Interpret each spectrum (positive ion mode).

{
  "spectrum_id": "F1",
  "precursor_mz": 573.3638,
  "msms": [[165.017,68,"C8H5O4+"],[183.026,76,"C8H7O5+"],[209.007,57,"C9H5O6+"],[211.020,64],[239.017,183,"C10H7O7+"],[255.015,87,"C10H7O8+"],[257.028,999,"C10H9O8+"],[258.034,108],[313.091,291,"C14H17O8+"],[369.156,175],[425.345,53],[443.229,133,"C22H35O9+"],[444.223,43],[455.353,55],[499.286,80,"C26H43O9+ (C4H10O lost)"],[570.407,59],[571.353,59],[571.418,179]]
}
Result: Likely formula C30H52O10 ([M+H]+, ion C30H53O10+). Observed at 337 s.

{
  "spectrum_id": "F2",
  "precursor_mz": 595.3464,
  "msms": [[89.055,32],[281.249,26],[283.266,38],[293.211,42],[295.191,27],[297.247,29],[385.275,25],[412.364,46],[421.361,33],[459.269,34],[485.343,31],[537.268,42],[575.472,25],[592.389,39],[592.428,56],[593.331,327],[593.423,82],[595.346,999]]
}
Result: Ion formula probably C30H52NaO10+. Another ion of the same compound would help confirm this. Observed at 337 s.

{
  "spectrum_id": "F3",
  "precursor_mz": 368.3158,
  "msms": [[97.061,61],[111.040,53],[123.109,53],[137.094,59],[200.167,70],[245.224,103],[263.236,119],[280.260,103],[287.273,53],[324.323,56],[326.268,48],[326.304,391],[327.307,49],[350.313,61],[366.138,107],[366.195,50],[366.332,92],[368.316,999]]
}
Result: Neutral losses: C2H2O to 326.304, C3H6 to 326.268, CO2 to 324.323. Formula candidates: C22H42NO3+ (48% of fragment height). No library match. Observed at 338 s.

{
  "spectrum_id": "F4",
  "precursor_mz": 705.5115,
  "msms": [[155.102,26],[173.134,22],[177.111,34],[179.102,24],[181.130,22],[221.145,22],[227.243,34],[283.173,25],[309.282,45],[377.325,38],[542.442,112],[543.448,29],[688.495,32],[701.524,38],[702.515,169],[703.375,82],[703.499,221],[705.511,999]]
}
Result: Ion formula probably C36H74NaO11+. Another ion of the same compound would help confirm this. Observed at 338 s.

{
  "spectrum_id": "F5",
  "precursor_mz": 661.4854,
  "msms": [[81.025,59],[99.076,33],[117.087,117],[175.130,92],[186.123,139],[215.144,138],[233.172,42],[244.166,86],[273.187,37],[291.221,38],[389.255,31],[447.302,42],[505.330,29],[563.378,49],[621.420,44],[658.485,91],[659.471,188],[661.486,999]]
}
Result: Ion formula C34H70NaO10+; adduct and structure open. Another ion of the same compound would help confirm this. Observed at 339 s.

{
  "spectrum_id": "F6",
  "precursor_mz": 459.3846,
  "msms": [[127.108,259],[133.099,120],[135.115,240,"C10H15+"],[137.126,256],[149.132,146,"C11H17+"],[155.103,220],[163.110,133,"C11H15O+"],[165.127,477,"C11H17O+"],[183.136,232,"C11H19O2+"],[191.179,229,"C14H23+"],[203.174,189],[211.167,127,"C13H23O2+"],[317.248,173,"C21H33O2+"],[423.364,339,"C30H47O+ (2 H2O lost)"],[439.351,285],[441.373,999,"C30H49O2+ (H2O lost)"],[442.378,210],[457.357,500]]
}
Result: Ion formula probably C30H51O3+. Observed at 339 s.

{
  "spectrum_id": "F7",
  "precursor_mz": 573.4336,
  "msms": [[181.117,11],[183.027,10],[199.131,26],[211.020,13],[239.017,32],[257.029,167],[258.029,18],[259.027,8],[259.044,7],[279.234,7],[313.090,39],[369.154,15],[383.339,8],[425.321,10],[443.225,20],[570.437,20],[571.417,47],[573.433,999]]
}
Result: Ion formula C30H62NaO8+; adduct and structure open. Another ion of the same compound would help confirm this. Observed at 340 s.

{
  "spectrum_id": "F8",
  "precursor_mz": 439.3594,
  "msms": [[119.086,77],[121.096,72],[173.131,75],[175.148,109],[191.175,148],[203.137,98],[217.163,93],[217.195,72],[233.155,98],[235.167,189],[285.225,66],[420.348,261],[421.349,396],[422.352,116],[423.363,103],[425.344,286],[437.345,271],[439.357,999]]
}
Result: Ion formula probably C30H47O2+. A better scan would help confirm this. Observed at 341 s.

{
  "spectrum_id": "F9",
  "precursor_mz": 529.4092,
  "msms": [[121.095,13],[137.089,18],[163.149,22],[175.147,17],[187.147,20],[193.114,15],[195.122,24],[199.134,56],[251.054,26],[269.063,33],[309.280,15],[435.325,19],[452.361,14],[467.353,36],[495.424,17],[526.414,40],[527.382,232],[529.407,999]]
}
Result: Ion formula C28H58NaO7+; adduct and structure open. Another ion of the same compound would help confirm this. Observed at 342 s.

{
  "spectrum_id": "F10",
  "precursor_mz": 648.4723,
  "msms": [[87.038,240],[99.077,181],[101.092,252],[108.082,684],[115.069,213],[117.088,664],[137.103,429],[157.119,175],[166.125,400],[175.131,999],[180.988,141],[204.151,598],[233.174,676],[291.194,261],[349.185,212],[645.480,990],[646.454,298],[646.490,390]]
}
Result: Low-mass fragments fit 108.082 C7H10N+. No formula scored well. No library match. Observed at 342 s.

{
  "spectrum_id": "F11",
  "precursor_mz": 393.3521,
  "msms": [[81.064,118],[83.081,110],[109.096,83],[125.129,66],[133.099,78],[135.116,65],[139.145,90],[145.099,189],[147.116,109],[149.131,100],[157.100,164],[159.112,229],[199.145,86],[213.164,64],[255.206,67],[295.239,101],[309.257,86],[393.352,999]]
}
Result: Ion formula C29H45+; adduct and structure open. A better scan would help confirm this. Observed at 344 s.

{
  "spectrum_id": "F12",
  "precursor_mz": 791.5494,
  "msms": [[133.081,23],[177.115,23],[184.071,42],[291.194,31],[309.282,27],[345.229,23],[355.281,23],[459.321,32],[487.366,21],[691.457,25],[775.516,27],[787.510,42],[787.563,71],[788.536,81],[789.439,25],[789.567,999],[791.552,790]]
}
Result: Ion formula probably C44H81NaO8P+. Another ion of the same compound would help confirm this. Observed at 345 s.

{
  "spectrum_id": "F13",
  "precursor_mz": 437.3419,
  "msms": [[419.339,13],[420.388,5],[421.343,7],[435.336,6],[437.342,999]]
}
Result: Ion formula probably C30H45O2+. Observed at 345 s.

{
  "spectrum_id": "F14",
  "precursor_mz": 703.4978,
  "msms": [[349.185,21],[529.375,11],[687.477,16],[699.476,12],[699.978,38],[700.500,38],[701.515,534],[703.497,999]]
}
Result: Ion formula C36H72NaO11+; adduct and structure open. Another ion of the same compound would help confirm this. Observed at 345 s.

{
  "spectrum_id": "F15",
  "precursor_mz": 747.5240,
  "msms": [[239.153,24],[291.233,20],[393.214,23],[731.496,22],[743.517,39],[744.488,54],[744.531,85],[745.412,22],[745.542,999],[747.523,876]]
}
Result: Ion formula probably C38H76NaO12+. Another ion of the same compound would help confirm this. Observed at 345 s.

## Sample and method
Species: Homo sapiens
MS platform: maXis
Clinical group: healthy
Material: skin
Study: DrugMetabolism
MassIVE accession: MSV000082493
